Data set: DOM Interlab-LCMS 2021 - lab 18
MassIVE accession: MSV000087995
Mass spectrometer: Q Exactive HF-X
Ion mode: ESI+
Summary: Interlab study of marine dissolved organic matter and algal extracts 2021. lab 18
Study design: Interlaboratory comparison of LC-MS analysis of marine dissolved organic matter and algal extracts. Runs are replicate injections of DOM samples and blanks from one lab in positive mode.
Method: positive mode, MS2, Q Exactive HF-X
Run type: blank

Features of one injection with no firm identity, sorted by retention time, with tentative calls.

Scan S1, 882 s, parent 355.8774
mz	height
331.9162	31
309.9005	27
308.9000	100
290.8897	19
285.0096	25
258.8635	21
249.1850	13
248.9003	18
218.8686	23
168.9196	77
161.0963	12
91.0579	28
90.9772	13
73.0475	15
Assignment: Likely inorganic or metal-containing ion.

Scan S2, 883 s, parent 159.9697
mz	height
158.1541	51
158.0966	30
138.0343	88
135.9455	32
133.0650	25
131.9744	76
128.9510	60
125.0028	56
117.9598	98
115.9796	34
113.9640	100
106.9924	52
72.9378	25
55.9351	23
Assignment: Likely inorganic or metal-containing ion. A better scan would help confirm this.

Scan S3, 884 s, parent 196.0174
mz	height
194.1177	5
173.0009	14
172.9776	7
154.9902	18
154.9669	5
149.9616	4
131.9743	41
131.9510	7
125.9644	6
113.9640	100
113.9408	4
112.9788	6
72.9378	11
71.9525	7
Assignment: Likely inorganic or metal-containing ion.

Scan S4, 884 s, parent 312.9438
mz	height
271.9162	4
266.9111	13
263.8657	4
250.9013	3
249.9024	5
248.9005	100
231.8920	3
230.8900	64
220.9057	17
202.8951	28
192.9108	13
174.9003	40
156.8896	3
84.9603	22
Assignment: Likely inorganic or metal-containing ion.

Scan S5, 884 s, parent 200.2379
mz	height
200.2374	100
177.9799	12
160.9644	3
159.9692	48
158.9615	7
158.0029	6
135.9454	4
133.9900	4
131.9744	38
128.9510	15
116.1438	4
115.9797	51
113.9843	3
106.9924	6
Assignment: Ion formula probably C13H30N+. Some main peaks are unassigned, so the spectrum may be mixed.

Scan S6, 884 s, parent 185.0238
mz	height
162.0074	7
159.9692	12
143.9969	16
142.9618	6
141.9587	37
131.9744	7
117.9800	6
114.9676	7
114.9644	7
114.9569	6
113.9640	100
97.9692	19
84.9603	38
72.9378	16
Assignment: Likely inorganic or metal-containing ion.

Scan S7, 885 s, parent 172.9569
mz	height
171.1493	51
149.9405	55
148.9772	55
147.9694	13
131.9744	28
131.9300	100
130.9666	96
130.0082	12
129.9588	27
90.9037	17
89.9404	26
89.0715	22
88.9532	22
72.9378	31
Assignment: Likely inorganic or metal-containing ion.

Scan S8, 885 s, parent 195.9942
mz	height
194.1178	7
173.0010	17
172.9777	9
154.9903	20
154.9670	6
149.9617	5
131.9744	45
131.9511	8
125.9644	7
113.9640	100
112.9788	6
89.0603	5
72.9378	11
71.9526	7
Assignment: Likely inorganic or metal-containing ion. A better scan would help confirm this.
